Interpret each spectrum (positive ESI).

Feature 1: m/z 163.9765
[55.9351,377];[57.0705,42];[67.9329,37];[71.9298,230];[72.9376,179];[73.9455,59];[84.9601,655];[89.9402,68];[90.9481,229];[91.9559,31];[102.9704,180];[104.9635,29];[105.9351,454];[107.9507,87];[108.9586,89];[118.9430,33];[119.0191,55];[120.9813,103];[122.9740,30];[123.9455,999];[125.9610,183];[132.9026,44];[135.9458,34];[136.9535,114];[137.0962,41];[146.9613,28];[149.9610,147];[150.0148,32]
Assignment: Likely inorganic or metal-containing ion. Estimated probability 0.80. Eluted at 17.9 min.

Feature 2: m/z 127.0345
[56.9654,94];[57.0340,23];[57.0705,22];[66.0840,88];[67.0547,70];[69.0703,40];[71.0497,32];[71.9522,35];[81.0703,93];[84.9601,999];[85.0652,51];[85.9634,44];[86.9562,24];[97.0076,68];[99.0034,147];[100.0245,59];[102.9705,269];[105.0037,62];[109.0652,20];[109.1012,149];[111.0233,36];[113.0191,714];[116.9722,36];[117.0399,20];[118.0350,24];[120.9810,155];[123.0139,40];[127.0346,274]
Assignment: Neutral losses: C2H4 to 99.0034. Low-mass fragments fit 67.0547 C5H7+. Eluted at 17.9 min.

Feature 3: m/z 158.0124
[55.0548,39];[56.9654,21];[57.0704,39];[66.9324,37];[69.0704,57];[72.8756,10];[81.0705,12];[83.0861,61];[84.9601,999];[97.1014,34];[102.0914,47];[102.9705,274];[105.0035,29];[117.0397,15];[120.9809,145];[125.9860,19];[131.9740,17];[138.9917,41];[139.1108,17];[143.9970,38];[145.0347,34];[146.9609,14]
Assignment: Probably not a sample metabolite as such: calcium adduct ion, CaC4H8NO3+. Estimated probability 0.67. Eluted at 17.9 min.

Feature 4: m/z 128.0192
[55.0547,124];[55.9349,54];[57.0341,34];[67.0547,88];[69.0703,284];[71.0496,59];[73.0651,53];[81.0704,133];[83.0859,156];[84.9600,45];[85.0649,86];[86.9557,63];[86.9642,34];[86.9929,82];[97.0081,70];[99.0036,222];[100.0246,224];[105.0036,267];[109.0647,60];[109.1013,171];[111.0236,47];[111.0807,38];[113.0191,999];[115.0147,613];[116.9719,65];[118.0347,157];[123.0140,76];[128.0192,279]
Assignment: Neutral losses: CO to 100.0246. Eluted at 18.0 min.

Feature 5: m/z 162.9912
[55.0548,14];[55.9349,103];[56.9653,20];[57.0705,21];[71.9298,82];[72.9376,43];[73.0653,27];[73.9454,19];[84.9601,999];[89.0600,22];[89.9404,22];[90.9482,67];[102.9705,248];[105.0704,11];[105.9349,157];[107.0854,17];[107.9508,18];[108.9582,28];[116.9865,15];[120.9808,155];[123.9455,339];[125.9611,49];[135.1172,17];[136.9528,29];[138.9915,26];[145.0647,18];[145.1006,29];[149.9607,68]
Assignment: Likely inorganic or metal-containing ion. Estimated probability 0.80. Eluted at 18.0 min.

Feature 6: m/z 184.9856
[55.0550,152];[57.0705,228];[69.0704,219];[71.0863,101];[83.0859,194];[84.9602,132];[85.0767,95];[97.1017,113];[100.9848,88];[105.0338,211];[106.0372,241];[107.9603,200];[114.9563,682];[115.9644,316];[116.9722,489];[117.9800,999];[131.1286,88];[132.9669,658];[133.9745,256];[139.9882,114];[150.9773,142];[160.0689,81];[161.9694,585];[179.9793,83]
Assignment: Likely inorganic or metal-containing ion. Estimated probability 0.80. Eluted at 18.0 min.

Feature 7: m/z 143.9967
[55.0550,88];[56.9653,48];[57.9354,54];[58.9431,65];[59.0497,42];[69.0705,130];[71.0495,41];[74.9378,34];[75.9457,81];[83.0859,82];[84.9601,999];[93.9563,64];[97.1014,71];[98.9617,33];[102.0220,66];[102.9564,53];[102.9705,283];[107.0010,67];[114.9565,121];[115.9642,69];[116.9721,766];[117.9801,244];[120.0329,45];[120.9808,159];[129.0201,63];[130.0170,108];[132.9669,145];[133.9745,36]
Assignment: Likely inorganic or metal-containing ion. Estimated probability 0.80. Eluted at 18.0 min.

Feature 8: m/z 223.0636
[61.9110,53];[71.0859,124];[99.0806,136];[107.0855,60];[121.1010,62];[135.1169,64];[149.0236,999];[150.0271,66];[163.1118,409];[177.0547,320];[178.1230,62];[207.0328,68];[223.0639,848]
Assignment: Probably not a sample metabolite as such: calcium adduct ion, CaC10H15O3+. This scan alone may not settle the call. Estimated probability 0.78. Eluted at 18.0 min.

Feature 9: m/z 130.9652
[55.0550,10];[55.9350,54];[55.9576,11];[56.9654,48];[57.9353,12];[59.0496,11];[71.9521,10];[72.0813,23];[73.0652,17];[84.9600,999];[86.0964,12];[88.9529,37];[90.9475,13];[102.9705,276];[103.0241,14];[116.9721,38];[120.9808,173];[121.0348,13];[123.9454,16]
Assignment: Likely inorganic or metal-containing ion. Estimated probability 0.80. Eluted at 18.0 min.

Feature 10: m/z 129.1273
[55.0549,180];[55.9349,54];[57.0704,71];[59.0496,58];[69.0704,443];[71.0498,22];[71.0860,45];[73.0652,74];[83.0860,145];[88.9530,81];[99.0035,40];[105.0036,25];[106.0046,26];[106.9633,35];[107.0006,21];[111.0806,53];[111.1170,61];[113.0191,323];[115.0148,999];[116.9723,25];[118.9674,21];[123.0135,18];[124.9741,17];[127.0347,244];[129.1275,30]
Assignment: Likely formula C8H16O ([M+H]+, ion C8H17O+). Some main peaks are unassigned, so the spectrum may be mixed. Eluted at 18.0 min.

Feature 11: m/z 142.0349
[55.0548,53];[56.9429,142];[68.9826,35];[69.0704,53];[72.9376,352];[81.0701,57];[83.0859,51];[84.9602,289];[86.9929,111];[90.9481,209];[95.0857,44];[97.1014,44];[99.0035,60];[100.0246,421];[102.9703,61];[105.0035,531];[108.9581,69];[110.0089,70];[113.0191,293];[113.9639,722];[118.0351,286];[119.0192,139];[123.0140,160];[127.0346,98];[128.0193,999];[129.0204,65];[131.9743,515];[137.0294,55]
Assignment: Neutral losses: C2H2O to 100.0246. Eluted at 18.0 min.

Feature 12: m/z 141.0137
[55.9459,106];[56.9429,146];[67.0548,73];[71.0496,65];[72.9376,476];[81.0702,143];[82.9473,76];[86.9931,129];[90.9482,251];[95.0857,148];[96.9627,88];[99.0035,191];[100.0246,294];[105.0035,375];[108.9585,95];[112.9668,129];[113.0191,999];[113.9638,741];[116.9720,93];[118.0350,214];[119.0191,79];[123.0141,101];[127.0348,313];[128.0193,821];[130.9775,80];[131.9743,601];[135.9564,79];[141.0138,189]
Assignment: Likely inorganic or metal-containing ion. This scan alone may not settle the call. Estimated probability 0.78. Eluted at 18.0 min.

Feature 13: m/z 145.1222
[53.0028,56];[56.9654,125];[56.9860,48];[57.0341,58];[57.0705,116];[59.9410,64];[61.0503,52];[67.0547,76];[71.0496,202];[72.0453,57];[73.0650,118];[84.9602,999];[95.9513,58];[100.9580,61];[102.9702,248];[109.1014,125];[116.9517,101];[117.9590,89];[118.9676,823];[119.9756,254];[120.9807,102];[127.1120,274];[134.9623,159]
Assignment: Likely formula C8H16O2 ([M+H]+, ion C8H17O2+). Some main peaks are unassigned, so the spectrum may be mixed. Eluted at 18.0 min.

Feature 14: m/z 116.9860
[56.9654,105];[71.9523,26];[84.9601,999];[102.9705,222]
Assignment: Likely inorganic or metal-containing ion. Estimated probability 0.80. Eluted at 18.0 min.

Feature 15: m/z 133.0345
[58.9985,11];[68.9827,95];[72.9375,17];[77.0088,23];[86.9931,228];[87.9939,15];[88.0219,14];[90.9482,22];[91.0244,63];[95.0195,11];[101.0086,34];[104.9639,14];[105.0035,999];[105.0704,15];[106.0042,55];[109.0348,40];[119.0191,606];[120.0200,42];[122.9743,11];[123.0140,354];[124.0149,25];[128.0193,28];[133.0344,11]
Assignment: Probably not a sample metabolite as such: magnesium adduct ion, MgC3H9O4+. Estimated probability 0.97. Eluted at 18.0 min.

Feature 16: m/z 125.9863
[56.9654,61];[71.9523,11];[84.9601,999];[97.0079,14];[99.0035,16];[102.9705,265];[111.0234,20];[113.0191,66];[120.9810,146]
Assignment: Probably not a sample metabolite as such: calcium adduct ion, CaC3H4NO2+. Estimated probability 0.65. Eluted at 18.0 min.

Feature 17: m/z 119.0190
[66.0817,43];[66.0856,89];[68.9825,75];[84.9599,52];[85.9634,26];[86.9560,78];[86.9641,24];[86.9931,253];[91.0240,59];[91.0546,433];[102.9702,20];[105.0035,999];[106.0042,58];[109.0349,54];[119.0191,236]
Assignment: Probably not a sample metabolite as such: magnesium adduct ion, MgC2H7O4+. Estimated probability 0.97. Eluted at 18.0 min.

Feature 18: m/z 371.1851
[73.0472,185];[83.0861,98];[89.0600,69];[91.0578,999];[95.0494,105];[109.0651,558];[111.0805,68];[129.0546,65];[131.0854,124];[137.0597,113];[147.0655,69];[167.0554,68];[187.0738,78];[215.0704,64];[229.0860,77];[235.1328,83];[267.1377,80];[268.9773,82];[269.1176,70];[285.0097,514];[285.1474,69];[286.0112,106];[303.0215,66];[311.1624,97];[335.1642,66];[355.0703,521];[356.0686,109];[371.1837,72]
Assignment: Likely metal adduct ion. Estimated probability 0.86. Eluted at 18.0 min.

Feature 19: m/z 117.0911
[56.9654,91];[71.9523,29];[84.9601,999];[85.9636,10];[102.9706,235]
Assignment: Best ion formula, uncertain: C6H13O2+. Some main peaks are unassigned, so the spectrum may be mixed. Eluted at 18.0 min.

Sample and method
Sample origin: Pavona decussata
Mass spectrometer: ThermoTM Q-ExactiveTM mass spectrometer
Preparation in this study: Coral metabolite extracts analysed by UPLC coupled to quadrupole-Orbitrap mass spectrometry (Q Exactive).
Material: coral
Data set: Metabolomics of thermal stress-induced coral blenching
